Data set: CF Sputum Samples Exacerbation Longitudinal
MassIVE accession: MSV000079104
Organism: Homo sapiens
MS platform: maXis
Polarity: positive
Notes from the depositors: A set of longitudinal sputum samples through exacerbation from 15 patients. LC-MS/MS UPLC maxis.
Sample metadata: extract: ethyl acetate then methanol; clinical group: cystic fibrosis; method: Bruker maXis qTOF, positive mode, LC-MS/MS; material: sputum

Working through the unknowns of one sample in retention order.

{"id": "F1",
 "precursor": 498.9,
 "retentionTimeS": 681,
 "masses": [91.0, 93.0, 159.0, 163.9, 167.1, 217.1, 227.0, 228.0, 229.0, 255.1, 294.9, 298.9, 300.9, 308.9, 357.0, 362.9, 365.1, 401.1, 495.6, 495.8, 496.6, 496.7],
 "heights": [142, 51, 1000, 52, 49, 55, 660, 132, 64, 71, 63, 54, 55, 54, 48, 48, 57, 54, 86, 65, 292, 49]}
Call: Likely inorganic or metal-containing ion. Estimated probability 0.65.

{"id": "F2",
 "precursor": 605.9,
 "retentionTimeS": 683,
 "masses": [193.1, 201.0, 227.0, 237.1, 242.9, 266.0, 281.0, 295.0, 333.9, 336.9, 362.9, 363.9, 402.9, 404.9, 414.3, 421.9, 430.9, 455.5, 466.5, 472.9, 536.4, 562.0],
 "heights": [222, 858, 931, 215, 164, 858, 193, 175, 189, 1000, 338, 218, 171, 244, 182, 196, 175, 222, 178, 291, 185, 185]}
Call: Likely inorganic or metal-containing ion. Estimated probability 0.65.

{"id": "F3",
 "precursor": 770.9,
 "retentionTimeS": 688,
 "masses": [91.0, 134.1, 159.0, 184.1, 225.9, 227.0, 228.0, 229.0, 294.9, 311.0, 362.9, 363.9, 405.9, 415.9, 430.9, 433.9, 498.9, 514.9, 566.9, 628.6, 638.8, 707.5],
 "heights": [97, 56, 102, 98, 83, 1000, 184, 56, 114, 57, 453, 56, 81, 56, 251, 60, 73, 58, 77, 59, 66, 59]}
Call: Likely salt cluster ion: C11H7O18F6Na10+. This scan alone may not settle the call. Estimated probability 0.85.

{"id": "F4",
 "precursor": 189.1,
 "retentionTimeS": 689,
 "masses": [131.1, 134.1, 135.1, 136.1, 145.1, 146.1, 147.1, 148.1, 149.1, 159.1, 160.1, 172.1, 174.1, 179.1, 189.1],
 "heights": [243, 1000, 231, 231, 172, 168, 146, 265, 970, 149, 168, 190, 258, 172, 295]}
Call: The ion is C12H17N2+. This scan alone may not settle the call.

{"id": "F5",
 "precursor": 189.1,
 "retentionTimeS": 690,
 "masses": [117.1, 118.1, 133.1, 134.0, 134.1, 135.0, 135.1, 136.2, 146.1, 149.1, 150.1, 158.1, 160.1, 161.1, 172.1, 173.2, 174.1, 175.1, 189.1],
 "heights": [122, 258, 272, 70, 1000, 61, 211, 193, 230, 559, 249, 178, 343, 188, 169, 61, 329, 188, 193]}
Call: The ion is C12H17N2+. This scan alone may not settle the call.

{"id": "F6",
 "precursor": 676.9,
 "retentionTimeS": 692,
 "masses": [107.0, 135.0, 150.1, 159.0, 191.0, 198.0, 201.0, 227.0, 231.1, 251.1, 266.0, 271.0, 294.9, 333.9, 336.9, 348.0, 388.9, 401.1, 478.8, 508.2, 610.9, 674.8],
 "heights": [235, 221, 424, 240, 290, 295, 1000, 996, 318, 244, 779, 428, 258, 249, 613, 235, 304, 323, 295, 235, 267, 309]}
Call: Likely inorganic or metal-containing ion. Estimated probability 0.65.

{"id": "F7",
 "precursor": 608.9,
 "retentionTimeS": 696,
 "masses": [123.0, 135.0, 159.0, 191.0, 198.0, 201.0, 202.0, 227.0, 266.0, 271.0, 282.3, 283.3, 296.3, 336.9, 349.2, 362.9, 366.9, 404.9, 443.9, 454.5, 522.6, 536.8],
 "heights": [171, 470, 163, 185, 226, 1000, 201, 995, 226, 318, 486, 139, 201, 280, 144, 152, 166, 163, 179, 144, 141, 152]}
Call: Likely inorganic or metal-containing ion. Estimated probability 0.65.

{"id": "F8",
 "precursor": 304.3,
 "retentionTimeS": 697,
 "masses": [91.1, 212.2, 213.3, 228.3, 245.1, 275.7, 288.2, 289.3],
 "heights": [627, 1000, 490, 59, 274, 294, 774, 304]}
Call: The ion is C21H38N+. This scan alone may not settle the call.

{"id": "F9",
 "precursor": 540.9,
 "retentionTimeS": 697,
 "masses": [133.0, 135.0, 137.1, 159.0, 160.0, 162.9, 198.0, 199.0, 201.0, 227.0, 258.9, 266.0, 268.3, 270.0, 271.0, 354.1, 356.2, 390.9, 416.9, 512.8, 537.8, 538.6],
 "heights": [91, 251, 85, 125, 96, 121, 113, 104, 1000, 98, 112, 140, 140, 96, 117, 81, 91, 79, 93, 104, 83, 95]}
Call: Likely inorganic or metal-containing ion. Estimated probability 0.65.

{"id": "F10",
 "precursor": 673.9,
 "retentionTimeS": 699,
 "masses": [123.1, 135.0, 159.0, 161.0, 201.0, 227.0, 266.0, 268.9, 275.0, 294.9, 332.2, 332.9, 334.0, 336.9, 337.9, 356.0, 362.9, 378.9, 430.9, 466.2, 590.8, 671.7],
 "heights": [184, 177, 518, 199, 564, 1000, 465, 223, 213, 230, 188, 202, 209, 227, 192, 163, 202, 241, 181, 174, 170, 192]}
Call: Likely inorganic or metal-containing ion. Estimated probability 0.65.

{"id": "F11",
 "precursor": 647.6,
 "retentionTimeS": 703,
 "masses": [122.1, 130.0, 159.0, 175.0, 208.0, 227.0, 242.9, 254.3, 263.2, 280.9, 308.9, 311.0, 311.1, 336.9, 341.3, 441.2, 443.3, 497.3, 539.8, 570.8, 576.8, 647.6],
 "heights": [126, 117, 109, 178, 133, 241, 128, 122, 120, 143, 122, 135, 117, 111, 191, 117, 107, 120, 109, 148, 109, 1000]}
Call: Likely inorganic or metal-containing ion. Estimated probability 0.65.

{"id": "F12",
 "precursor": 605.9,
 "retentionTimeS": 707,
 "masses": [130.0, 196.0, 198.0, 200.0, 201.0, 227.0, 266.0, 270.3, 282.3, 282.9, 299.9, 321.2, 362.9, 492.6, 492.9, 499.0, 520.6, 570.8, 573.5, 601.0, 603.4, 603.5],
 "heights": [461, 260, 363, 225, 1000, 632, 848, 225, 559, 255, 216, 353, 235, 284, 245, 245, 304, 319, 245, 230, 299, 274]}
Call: Likely inorganic or metal-containing ion. Estimated probability 0.65.

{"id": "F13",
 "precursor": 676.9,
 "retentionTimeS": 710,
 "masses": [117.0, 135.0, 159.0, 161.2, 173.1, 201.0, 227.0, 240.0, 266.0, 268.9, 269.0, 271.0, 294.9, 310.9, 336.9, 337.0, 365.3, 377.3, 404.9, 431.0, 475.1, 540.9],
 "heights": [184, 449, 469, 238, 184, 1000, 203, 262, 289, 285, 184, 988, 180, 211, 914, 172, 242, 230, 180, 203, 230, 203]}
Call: Likely inorganic or metal-containing ion. Estimated probability 0.65.

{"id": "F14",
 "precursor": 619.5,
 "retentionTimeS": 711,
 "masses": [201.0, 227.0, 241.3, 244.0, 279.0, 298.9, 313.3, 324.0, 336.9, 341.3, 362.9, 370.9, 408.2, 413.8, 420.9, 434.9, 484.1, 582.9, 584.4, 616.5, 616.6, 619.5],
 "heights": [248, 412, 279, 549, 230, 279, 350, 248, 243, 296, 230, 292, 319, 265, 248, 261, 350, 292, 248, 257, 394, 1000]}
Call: Likely inorganic or metal-containing ion. Estimated probability 0.65.

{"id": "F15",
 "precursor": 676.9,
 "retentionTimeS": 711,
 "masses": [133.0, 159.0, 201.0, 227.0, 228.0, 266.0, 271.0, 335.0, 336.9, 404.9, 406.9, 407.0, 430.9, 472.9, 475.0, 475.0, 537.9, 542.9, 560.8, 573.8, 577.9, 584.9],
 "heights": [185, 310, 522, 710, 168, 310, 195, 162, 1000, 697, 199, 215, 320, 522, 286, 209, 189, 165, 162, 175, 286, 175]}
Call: Likely inorganic or metal-containing ion. Estimated probability 0.65.

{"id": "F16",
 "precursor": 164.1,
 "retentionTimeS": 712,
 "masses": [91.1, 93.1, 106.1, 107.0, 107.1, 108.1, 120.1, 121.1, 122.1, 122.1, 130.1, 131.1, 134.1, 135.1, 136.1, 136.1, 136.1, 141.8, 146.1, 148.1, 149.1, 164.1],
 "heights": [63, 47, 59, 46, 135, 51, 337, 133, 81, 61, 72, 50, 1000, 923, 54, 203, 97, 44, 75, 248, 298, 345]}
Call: C11H18N+; most likely C11H17N as [M+H]+. No structure assigned.

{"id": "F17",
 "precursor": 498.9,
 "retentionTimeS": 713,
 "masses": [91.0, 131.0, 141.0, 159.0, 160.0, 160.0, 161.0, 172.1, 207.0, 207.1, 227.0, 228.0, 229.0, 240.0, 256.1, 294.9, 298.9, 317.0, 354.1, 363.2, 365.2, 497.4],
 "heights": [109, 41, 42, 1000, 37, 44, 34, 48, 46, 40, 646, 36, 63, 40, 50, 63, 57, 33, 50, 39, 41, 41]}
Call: Likely inorganic or metal-containing ion. Estimated probability 0.80.

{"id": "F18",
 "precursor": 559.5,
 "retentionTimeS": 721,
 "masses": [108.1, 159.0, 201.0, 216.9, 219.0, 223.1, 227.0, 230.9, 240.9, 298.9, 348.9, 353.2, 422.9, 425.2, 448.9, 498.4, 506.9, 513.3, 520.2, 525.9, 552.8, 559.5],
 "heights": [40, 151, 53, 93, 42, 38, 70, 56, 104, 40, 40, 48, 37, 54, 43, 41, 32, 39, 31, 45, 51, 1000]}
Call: Likely inorganic or metal-containing ion. Estimated probability 0.65.

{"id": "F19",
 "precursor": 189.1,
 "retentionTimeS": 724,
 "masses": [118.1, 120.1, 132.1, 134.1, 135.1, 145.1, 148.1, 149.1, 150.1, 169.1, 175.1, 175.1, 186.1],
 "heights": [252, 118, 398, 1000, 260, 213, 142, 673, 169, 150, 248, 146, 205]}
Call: The ion is C12H17N2+. This scan alone may not settle the call.

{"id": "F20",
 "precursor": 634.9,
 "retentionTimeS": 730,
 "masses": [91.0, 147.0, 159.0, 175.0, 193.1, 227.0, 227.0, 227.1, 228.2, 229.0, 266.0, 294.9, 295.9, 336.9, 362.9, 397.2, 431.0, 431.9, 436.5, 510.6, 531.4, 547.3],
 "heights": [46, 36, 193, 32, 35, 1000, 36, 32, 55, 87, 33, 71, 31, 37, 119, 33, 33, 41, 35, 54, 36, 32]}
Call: Likely inorganic or metal-containing ion. Estimated probability 0.65.

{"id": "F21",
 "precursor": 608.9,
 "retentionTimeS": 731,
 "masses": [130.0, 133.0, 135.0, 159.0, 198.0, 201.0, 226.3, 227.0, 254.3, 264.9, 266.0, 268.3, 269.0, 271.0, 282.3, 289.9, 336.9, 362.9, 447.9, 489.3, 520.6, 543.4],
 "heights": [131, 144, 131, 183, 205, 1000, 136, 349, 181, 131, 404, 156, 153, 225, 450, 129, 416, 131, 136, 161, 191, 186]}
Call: Likely inorganic or metal-containing ion. Estimated probability 0.65.

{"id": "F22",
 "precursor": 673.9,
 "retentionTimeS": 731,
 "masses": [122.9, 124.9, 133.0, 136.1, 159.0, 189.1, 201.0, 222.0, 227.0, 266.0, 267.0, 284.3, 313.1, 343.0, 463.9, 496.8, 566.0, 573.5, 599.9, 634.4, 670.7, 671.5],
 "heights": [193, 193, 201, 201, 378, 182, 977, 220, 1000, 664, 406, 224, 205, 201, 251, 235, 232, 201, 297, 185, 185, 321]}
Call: Likely inorganic or metal-containing ion. Estimated probability 0.65.
